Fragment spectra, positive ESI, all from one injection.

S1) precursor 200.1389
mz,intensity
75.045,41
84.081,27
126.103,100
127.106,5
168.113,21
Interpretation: By mass alone: 168.113 C8H14N3O+, 84.081 C5H10N+, 75.045 C3H7O2+. Possible markers: 84.081 (lysine or pipecolate immonium). Observed at 1.3 min.

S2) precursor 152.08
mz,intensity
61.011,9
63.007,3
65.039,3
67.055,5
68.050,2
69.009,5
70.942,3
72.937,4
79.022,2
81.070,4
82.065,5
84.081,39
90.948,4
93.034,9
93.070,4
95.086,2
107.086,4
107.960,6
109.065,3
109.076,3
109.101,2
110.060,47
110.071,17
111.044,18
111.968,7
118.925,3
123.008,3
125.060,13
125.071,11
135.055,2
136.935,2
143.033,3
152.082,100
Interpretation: By mass alone: 125.071 C6H9N2O+, 110.071 C5H8N3+, 110.060 C6H8NO+, 109.076 C6H9N2+, 109.065 C7H9O+, 84.081 C5H10N+, 82.065 C5H8N+, 68.050 C4H6N+. Possible markers: 110.071 (histidine immonium), 84.081 (lysine or pipecolate immonium). Observed at 1.3 min.

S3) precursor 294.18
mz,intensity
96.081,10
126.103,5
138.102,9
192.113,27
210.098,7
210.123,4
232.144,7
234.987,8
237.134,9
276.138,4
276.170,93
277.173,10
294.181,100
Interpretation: By mass alone: 138.102 C7H12N3+, 96.081 C6H10N+. Observed at 1.3 min.

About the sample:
Organism: Euphorbiaceae
Acquired on: Q-Exactive Plus
Preparation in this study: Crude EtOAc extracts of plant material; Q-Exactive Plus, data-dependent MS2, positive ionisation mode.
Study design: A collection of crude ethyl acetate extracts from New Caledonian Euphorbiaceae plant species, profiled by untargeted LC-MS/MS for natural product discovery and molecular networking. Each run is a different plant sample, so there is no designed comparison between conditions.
Method: Q-Exactive Plus, ddMS2, positive mode
Setting: New Caledonia
Extract: ethyl acetate
Material: plant crude extract
Data set: New Caledonian Euphorbiaceae part1
Repository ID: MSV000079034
